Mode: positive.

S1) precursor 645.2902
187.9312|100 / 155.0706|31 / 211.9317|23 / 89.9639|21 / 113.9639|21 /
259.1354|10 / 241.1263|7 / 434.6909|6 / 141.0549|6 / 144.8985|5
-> Low-mass fragments fit 155.0706 C8H11O3+, 141.0549 C7H9O3+. No confident formula. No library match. Retention time: 341 s.

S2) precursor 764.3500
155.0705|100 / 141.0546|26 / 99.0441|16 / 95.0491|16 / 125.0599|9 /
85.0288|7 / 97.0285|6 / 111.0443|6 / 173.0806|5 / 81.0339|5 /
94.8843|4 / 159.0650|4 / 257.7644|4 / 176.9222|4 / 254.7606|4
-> Low-mass fragments fit 155.0705 C8H11O3+, 141.0546 C7H9O3+, 125.0599 C7H9O2+, 111.0443 C6H7O2+, 99.0441 C5H7O2+, 97.0285 C5H5O2+, 95.0491 C6H7O+, 85.0288 C4H5O2+. No confident formula. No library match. Retention time: 343 s.

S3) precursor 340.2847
280.2636|100 = C18H34NO+ loss of C2H4O2 / 60.0449|72 = C2H6NO+ / 263.2374|44 = C18H31O+ loss of C2H7NO2 / 262.2525|24 = C18H32N+ loss of C2H6O3 / 102.0549|13 = C4H8NO2+ /
81.0703|12 = C6H9+ / 281.2656|10 / 264.2398|9 / 282.2072|7 = C16H28NO3+ loss of C4H10 / 69.0704|6 = C5H9+ /
52.9079|5 / 54.0802|5
-> A weak lead: Cer 20:2;O2, C20H37NO3, [M+H]+. Retention time: 348 s.

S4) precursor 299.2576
185.0964|100 / 151.1119|66 = C10H15O+ loss of C8H20O2 / 71.0858|53 = C5H11+ / 109.0285|44 / 81.0337|41 = C5H5O+ /
141.0548|31 / 215.1433|30 / 201.1271|30 / 167.0854|29 / 281.1890|25 /
99.0806|25 = C6H11O+ / 113.0596|24 = C6H9O2+ loss of C12H26O / 95.0857|23 = C7H11+ / 111.0442|23 = C6H7O2+ loss of C12H28O / 95.0492|23 = C6H7O+ /
183.1167|13 / 71.0496|13 = C4H7O+ / 81.0702|12 = C6H9+ / 147.0803|12 / 99.0443|11 = C5H7O2+ /
69.0338|11 = C4H5O+ / 161.0959|10
-> Tentative composition C18H35O3+. A better scan would help confirm this. Retention time: 358 s.
Candidates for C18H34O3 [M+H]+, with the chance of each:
  9-Oxooctadecanoic acid, CCCCCCCCCC(=O)CCCCCCCC(=O)O: 0.30
  10-Oxooctadecanoic acid, CCCCCCCCC(=O)CCCCCCCCC(=O)O: 0.04
  FA 18:1+1O, CCCCCCCCC1OC1CCCCCCCC(=O)O: 0.03
  not listed: 0.63

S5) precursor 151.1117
151.1119|100 = precursor / 81.0337|64 = C5H5O+ loss of C5H10 / 95.0493|50 = C6H7O+ loss of C4H8 / 89.0599|46 / 57.0704|25 = C4H9+ loss of C6H6O /
107.0856|10 = C8H11+ loss of C2H4O / 85.0650|8 = C5H9O+ loss of C5H6 / 67.0546|7 = C5H7+ loss of C5H8O / 81.0700|7 = C6H9+ loss of C4H6O / 95.0858|7 = C7H11+ loss of C3H4O /
91.0543|5 = C7H7+ loss of C3H8O / 110.0715|5 / 128.0196|5 / 123.0440|4 / 146.9748|4 /
134.0711|4 / 109.0760|4 / 123.0805|4 = C8H11O+ loss of C2H4 / 109.1013|4 = C8H13+ loss of C2H2O / 105.0700|2 /
100.0243|2 / 124.0866|2
-> [M+H-H2O]+ of C10H16O2; best candidate, uncertain: (5-pentylfuran-2-yl)methanol, CCCCCc1ccc(CO)o1. Retention time: 359 s.
Candidates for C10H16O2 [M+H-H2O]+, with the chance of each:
  (5-pentylfuran-2-yl)methanol, CCCCCc1ccc(CO)o1: 0.52
  not listed: 0.48

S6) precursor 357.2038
357.2043|100 = precursor / 59.0498|2 = C3H7O+ / 109.0285|1 = C6H5O2+ / 90.9767|1 / 166.8783|1 /
97.1013|1 = C7H13+ / 88.0935|1 / 71.0496|1 = C4H7O+ / 81.0335|1 = C5H5O+ / 180.0221|1
-> Tentative composition C20H30NaO4+. Retention time: 361 s.

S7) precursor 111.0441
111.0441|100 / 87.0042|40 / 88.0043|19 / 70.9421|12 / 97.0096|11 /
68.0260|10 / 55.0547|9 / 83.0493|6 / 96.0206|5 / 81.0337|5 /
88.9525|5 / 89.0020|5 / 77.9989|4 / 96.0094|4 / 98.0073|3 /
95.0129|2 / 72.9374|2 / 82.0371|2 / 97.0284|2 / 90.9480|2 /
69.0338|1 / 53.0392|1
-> Likely formula C6H6O2 ([M+H]+, ion C6H7O2+). Retention time: 368 s.

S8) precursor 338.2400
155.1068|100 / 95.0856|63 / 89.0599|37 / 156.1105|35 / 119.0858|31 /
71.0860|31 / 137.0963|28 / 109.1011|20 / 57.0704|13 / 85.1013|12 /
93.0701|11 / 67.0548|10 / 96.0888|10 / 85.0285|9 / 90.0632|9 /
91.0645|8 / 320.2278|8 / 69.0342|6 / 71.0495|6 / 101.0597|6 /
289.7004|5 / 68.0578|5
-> Low-mass fragments fit 155.1068 C9H15O2+, 137.0963 C9H13O+, 119.0858 C9H11+, 109.1011 C8H13+, 101.0597 C5H9O2+, 95.0856 C7H11+, 93.0701 C7H9+, 89.0599 C4H9O2+, 85.1013 C6H13+, 85.0285 C4H5O2+, 71.0860 C5H11+, 71.0495 C4H7O+, 67.0548 C5H7+, 57.0704 C4H9+. No confident formula. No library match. Retention time: 372 s.

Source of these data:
Organism: Homo sapiens
Acquired on: Q Exactive
Material: saliva
Extract: 80% methanol
Time: waking
Title: SEED - Saliva Dataset
